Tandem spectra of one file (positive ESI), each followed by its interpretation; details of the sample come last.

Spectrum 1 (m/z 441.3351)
strong (>30%): 165.0911 [C10H13O2+]
medium (5-30%): 81.0701 [C6H9+] 95.0852 [C7H11+] 187.0064 191.0005 273.0790 301.1084 441.3346 [precursor]
weak (<5%): 109.1010 [C8H13+] 341.1794
Interpretation: Tentative composition C29H45O3+. RT = 6.9 min.
Ranked candidates for C29H44O3 [M+H]+: 13'-hydroxy-alpha-tocotrienol, CC(=CCCC(C)=CCCC(C)=CCCC1(C)CCc2c(C)c(O)c(C)c(C)c2O1)CO 0.15; not listed 0.85

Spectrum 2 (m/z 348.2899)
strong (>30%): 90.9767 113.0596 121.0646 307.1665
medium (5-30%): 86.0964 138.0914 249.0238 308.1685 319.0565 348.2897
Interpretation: Tentative composition C22H38NO2+. Some main peaks are unassigned, so the spectrum may be mixed. RT = 7.2 min

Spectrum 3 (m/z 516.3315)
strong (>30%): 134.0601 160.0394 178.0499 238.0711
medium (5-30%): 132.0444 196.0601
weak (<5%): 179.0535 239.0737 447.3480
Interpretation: Tentative formulas, best first: C30H46NO6+ (84% of fragment height). If C30H46NO6+: peaks explained: 238.0711 C11H12NO5+, 196.0601 C9H10NO4+, 178.0499 C9H8NO3+, 160.0394 C9H6NO2+, 134.0601 C8H8NO+, 132.0444 C8H6NO+. RT = 7.9 min

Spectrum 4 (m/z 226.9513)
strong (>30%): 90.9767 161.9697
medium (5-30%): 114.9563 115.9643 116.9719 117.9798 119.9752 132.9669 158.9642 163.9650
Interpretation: Reads as inorganic or metal-containing ion. RT = 11.9 min

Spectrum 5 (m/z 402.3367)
strong (>30%): 121.0648 [C8H9O+] 138.0914 [C8H12NO+]
medium (5-30%): 129.9876 402.3365 [precursor]
weak (<5%): 90.9767 122.0681
Interpretation: Ion C26H44NO2+, likely [M+H]+ of C26H43NO2; structure open. RT = 7.9 min

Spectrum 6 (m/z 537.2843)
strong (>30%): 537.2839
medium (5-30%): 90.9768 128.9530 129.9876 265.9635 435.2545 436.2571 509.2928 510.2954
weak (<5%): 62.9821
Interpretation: Tentative formulas, best first: C27H46NaO7S+ (63% of fragment height). RT = 7.7 min

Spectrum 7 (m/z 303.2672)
strong (>30%): 69.0701 [C5H9+] 81.0336 [C5H5O+] 90.9765 107.0856 [C8H11+] 113.0595 121.1011 [C9H13+] 180.1012 303.2682 [precursor]
medium (5-30%): 67.0545 [C5H7+] 83.0856 [C6H11+]
Interpretation: Tentative composition C21H35O+. RT = 7.2 min

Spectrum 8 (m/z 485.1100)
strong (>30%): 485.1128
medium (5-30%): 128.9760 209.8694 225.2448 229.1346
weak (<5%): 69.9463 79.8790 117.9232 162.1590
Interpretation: Composition C23H21F3N2NaO3S+; not identified further. This ion alone may not settle the call. RT = 7.4 min

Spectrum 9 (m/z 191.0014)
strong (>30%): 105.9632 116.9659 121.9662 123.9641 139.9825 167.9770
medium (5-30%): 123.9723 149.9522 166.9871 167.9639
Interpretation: Reads as inorganic or metal-containing ion. RT = 12.3 min

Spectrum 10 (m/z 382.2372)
strong (>30%): 135.0439 [C8H7O2+] 382.2374 [precursor]
medium (5-30%): 72.0810 [C4H10N+] 84.0807 [C5H10N+] 94.9160 98.0604 [C5H8NO+] 112.8769 187.0767
Interpretation: [M+H]+ of C24H31NO3; a weak lead is O=C(C=CC=CCCCCCCC=Cc1ccc2c(c1)OCO2)N1CCCC1 or something close to it. RT = 7.2 min.
Ranked candidates for C24H31NO3 [M+H]+: O=C(C=CC=CCCCCCCC=Cc1ccc2c(c1)OCO2)N1CCCC1 0.56; not listed 0.44

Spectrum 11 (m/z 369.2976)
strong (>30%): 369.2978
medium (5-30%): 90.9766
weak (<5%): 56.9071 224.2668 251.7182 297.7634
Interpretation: Tentative composition C20H42NaO4+. This ion alone may not settle the call. RT = 7.5 min

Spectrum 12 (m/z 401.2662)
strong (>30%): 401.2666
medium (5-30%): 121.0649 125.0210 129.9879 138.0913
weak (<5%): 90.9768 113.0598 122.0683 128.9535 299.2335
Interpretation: By mass alone: 138.0913 C8H12NO+, 121.0649 C8H9O+, 113.0598 C6H9O2+. RT = 7.5 min

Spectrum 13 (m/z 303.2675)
strong (>30%): 55.0548 [C4H7+] 67.0546 [C5H7+] 69.0702 [C5H9+] 81.0337 [C5H5O+] 81.0701 [C6H9+] 90.9767 93.0700 [C7H9+] 95.0857 [C7H11+] 113.0598 180.1021
Interpretation: Tentative composition C21H35O+. RT = 7.8 min

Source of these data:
Organism or sample type: Homo sapiens
Acquired on: Q Exactive
Preparation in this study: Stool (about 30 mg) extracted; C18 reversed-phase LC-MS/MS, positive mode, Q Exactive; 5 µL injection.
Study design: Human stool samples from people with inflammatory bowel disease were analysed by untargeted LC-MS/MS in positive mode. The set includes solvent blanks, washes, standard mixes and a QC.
Clinical group: inflammatory bowel disease
Material: feces
Method: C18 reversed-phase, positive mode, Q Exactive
Title: SEED - Hyperbaric
